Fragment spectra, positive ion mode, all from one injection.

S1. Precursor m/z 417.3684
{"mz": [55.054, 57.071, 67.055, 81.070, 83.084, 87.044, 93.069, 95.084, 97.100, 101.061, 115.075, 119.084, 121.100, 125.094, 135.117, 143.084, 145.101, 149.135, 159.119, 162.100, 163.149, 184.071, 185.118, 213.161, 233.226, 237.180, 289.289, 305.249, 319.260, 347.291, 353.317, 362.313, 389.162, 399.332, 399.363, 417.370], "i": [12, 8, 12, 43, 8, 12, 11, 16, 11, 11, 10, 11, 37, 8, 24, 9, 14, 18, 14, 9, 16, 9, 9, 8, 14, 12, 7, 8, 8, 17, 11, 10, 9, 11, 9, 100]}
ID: By mass alone: 163.149 C12H19+, 145.101 C11H13+, 135.117 C10H15+, 97.100 C7H13+, 87.044 C4H7O2+, 81.070 C6H9+, 67.055 C5H7+, 57.071 C4H9+, 55.054 C4H7+.

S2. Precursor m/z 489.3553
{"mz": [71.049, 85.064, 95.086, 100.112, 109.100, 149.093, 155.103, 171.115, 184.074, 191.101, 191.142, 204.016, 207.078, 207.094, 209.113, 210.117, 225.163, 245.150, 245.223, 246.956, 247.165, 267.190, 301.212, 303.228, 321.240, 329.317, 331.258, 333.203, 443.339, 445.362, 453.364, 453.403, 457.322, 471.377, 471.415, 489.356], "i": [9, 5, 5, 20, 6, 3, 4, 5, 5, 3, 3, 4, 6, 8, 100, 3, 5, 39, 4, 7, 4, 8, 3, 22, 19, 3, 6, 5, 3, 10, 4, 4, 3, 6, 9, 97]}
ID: Mass differences fit CO2 to 445.362. By mass alone: 100.112 C6H14N+.

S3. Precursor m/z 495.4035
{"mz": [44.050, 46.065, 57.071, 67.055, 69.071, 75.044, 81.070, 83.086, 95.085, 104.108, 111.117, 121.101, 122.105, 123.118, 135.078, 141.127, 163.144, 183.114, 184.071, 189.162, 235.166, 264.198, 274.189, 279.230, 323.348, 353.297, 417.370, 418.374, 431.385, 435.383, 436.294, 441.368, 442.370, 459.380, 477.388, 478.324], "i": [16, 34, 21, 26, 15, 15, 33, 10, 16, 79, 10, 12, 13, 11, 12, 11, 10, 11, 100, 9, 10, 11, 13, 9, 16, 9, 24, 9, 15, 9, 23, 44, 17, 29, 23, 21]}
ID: Mass differences fit 2 H2O to 459.380, CH2O2 + H2O to 431.385. By mass alone: 123.118 C9H15+, 121.101 C9H13+, 111.117 C8H15+, 104.108 C5H14NO+, 95.085 C7H11+, 83.086 C6H11+, 81.070 C6H9+, 75.044 C3H7O2+, 69.071 C5H9+, 67.055 C5H7+, 57.071 C4H9+, 46.065 C2H8N+, 44.050 C2H6N+. Often a marker: 104.108 (choline); isomers are possible.

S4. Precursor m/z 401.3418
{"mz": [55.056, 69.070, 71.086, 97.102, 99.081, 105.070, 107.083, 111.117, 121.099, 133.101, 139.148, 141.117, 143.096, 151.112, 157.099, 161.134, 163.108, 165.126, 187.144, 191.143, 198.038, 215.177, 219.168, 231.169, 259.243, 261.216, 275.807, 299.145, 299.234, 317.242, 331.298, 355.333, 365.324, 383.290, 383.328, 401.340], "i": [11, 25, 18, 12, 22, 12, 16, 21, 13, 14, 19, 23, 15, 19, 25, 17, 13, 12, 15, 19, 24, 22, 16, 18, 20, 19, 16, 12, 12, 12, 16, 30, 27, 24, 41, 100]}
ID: The ion is C27H45O2+.

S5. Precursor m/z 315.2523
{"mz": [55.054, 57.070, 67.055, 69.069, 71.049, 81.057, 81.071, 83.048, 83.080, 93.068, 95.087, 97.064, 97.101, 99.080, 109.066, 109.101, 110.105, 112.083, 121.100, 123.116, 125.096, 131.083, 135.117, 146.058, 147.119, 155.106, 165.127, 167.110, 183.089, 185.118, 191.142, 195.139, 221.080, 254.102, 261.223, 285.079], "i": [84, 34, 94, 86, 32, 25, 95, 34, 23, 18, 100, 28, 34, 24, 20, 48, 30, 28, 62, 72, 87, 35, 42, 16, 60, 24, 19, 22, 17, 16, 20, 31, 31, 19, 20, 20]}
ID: The ion is C18H35O4+. Confidence 0.99.
Peak formulas, by exact mass: 55.054 = C4H7+; 57.070 = C4H9+; 67.055 = C5H7+; 69.069 = C5H9+; 71.049 = C4H7O+; 81.071 = C6H9+; 83.048 = C5H7O+; 97.064 = C6H9O+; 97.101 = C7H13+; 99.080 = C6H11O+; 109.066 = C7H9O+; 109.101 = C8H13+; 121.100 = C9H13+; 123.116 = C9H15+; 125.096 = C8H13O+; 135.117 = C10H15+; 155.106 = C9H15O2+; 165.127 = C11H17O+; 185.118 = C10H17O3+; 261.223 = C18H29O+

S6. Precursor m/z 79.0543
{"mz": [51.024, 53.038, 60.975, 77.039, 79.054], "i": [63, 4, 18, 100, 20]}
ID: Best ion formula, uncertain: C6H7+.

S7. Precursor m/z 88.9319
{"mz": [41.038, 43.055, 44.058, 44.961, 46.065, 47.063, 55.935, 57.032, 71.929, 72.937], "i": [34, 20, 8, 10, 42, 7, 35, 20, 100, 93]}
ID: Likely iron adduct ion: FeHO2+. Confidence 0.97.

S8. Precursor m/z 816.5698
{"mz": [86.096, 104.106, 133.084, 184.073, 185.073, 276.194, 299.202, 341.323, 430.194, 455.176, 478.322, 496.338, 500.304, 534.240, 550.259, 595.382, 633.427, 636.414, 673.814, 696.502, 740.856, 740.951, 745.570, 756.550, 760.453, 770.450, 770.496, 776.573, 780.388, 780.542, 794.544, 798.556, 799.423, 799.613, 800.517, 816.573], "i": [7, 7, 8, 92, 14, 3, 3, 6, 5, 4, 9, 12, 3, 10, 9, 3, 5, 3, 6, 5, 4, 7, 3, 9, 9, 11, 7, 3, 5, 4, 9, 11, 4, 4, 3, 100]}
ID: Mass differences fit H2O to 798.556. By mass alone: 104.106 C5H14NO+, 86.096 C5H12N+.

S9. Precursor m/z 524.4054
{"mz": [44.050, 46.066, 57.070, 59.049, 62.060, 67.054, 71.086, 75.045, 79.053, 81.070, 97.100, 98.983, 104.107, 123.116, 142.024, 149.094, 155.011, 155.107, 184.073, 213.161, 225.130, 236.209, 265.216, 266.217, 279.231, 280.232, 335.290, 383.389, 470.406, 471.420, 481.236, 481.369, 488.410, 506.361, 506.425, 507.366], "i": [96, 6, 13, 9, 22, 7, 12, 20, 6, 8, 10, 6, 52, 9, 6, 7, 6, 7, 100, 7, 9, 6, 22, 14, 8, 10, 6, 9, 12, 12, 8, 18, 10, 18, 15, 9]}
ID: Best ion formula, uncertain: C27H59NO6P+. Likely class: Glycerophospholipids. Confidence 0.86.
Peak formulas, by exact mass: 44.050 = C2H6N+; 46.066 = C2H8N+; 57.070 = C4H9+; 59.049 = C3H7O+; 62.060 = C2H8NO+; 67.054 = C5H7+; 71.086 = C5H11+; 75.045 = C3H7O2+; 81.070 = C6H9+; 97.100 = C7H13+; 104.107 = C5H14NO+; 123.116 = C9H15+; 155.011 = C3H8O5P+; 155.107 = C9H15O2+; 184.073 = C5H15NO4P+; 265.216 = C17H29O2+; 279.231 = C18H31O2+; 383.389 = C25H51O2+

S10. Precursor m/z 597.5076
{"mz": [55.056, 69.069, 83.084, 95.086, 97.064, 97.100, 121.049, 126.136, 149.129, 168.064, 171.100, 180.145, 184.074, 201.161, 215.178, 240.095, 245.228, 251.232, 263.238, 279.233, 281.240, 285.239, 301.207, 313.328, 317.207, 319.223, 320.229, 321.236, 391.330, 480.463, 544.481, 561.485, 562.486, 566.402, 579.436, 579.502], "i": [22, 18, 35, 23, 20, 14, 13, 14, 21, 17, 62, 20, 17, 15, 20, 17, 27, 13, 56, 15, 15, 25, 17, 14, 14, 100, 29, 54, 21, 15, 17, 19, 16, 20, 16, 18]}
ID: Best ion formula, uncertain: C36H69O6+.

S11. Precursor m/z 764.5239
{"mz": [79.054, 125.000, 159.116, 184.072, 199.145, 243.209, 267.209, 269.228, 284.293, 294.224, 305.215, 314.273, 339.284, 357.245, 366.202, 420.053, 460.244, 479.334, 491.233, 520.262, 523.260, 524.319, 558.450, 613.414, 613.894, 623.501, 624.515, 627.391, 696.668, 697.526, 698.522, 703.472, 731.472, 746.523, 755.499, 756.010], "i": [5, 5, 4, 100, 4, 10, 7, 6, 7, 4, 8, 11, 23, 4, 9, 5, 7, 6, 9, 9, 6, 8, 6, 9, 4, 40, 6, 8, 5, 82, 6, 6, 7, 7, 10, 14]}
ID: Best ion formula, uncertain: C43H75NO8P+.

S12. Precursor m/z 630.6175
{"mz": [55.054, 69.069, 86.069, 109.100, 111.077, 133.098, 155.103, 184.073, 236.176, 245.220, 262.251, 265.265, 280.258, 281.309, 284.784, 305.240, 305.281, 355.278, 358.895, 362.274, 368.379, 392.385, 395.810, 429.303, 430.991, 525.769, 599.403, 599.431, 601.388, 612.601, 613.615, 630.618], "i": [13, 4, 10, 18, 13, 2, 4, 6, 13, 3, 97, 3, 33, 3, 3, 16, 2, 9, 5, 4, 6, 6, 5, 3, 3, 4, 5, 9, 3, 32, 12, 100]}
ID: Likely the lipid Cer 42:2;O2 (C42H81NO3, [M+H-H2O]+). Confidence 0.74.
Peak formulas, by exact mass: 55.054 = C4H7+; 109.100 = C8H13+; 236.176 = C15H24O2+•; 262.251 = C18H32N+; 613.615 = C42H79NO+•; 630.618 = C42H80NO2+ (precursor)

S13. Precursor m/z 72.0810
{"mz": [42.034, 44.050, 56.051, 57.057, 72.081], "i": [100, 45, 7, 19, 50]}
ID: Ion C4H10N+, likely [M+H]+ of C4H9N; structure open. Confidence 0.87.
Peak formulas, by exact mass: 42.034 = C2H4N+; 44.050 = C2H6N+; 72.081 = C4H10N+ (precursor)

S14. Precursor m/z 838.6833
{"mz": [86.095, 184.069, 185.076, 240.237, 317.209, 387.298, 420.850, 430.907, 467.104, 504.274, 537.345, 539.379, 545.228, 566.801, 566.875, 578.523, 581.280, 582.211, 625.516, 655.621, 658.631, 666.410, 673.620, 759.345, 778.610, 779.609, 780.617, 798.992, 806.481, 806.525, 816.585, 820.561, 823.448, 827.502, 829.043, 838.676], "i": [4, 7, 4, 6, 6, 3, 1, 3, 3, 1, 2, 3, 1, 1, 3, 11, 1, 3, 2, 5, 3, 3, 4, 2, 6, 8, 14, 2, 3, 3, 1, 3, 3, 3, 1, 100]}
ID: Mass differences fit C3H9N to 779.609. By mass alone: 86.095 C5H12N+. Often a marker: 86.095 (leucine or isoleucine immonium); isomers are possible.

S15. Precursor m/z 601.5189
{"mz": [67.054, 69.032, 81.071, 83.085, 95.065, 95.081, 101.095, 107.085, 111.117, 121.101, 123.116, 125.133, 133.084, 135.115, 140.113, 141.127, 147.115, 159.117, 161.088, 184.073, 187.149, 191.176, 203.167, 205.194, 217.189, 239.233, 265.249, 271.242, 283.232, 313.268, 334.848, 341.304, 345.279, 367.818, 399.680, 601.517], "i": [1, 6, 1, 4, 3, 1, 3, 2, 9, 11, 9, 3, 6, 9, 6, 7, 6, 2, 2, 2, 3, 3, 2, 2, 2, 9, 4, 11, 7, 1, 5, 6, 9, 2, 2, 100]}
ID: Best ion formula, uncertain: C39H69O4+. Confidence 0.74.
Peak formulas, by exact mass: 67.054 = C5H7+; 83.085 = C6H11+; 107.085 = C8H11+; 111.117 = C8H15+; 121.101 = C9H13+; 123.116 = C9H15+; 125.133 = C9H17+; 135.115 = C10H15+; 141.127 = C9H17O+; 159.117 = C12H15+; 184.073 = C9H12O4+•; 187.149 = C14H19+; 205.194 = C15H25+; 271.242 = C20H31+; 341.304 = C21H41O3+; 345.279 = C23H37O2+; 601.517 = C39H69O4+ (precursor)

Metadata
Sample origin: Homo sapiens
Acquired on: 6545 Q-TOF LC/MS
Title: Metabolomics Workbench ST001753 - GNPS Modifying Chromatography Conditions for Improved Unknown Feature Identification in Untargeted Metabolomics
